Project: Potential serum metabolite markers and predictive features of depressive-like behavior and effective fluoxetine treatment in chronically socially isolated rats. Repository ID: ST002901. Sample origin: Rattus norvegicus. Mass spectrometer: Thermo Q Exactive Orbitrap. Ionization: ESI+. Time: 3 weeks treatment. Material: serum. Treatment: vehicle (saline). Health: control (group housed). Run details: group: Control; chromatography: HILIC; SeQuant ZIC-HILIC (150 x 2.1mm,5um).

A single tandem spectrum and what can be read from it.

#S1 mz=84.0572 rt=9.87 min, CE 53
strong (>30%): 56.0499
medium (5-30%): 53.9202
Likely formula C3H5N3 ([M+H]+, ion C3H6N3+). The spectrum may be mixed.
